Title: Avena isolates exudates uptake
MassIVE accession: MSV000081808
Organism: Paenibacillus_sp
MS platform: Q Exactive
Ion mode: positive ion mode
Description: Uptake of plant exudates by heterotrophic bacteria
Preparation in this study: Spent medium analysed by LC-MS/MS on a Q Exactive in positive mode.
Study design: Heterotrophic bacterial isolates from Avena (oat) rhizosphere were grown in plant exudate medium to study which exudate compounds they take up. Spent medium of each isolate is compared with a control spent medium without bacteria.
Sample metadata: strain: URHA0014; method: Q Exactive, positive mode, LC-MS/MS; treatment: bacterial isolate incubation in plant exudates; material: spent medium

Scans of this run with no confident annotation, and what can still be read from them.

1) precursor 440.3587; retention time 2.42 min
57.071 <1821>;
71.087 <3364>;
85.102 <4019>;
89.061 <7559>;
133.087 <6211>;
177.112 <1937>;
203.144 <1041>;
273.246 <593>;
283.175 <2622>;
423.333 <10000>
Small ions: 133.087 C6H13O3+, 89.061 C4H9O2+, 85.102 C6H13+, 71.087 C5H11+, 57.071 C4H9+.

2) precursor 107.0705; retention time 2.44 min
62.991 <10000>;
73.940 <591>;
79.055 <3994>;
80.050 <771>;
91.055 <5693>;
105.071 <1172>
No annotation.

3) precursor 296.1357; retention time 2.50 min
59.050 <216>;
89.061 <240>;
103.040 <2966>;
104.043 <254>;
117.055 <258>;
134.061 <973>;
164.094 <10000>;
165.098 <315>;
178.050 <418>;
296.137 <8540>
Small ions: 103.040 C4H7O3+.

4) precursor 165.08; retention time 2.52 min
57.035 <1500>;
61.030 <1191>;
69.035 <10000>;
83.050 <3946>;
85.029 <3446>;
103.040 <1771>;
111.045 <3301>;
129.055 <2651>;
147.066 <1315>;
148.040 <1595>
Small ions: 111.045 C6H7O2+, 57.035 C3H5O+.

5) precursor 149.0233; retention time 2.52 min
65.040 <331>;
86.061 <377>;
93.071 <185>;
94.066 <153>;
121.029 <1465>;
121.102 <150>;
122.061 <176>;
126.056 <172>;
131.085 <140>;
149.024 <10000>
Small ions: 86.061 C4H8NO+, 65.040 C5H5+.

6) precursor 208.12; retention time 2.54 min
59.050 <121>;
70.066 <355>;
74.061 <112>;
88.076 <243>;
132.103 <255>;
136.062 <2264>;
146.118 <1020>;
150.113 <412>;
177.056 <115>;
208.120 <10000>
Small ions: 150.113 C6H16NO3+, 132.103 C6H14NO2+, 88.076 C4H10NO+, 70.066 C4H8N+, 59.050 C3H7O+.

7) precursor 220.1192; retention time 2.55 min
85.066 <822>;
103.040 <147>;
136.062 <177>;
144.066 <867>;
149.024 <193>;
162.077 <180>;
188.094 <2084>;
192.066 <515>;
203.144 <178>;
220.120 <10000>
Small ions: 144.066 C6H10NO3+, 103.040 C4H7O3+, 85.066 C5H9O+.

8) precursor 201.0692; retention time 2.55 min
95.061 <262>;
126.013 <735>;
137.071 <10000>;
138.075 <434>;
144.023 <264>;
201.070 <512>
Unassigned.

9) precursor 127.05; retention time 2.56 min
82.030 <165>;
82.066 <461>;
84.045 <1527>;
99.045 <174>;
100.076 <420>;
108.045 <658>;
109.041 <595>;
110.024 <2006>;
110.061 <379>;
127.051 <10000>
Small ions: 110.024 C5H4NO2+, 99.045 C5H7O2+, 84.045 C4H6NO+, 82.030 C4H4NO+.

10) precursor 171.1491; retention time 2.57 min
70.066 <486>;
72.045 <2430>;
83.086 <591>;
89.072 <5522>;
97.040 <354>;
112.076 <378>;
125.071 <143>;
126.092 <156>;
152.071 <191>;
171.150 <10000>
Small ions: 89.072 C3H9N2O+, 83.086 C6H11+, 72.045 C3H6NO+, 70.066 C4H8N+.

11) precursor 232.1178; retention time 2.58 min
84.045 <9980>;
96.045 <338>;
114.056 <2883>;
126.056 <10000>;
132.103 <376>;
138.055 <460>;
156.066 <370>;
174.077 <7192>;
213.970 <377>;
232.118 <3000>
Small ions: 126.056 C6H8NO2+, 114.056 C5H8NO2+, 84.045 C4H6NO+.

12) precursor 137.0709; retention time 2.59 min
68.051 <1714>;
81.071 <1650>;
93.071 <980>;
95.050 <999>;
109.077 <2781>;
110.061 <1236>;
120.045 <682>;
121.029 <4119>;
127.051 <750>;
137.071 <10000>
Small ions: 110.061 C6H8NO+, 109.077 C6H9N2+, 95.050 C6H7O+, 93.071 C7H9+, 81.071 C6H9+, 68.051 C4H6N+.

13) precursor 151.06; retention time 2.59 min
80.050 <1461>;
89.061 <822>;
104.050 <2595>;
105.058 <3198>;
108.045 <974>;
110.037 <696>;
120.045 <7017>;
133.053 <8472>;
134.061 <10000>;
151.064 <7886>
Small ions: 89.061 C4H9O2+.

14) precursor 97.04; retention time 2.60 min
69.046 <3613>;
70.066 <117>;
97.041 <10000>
Small ions: 69.046 C3H5N2+.

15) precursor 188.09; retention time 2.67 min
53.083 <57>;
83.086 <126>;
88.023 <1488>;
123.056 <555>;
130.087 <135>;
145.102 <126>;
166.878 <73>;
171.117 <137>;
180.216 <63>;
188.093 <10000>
No annotation.
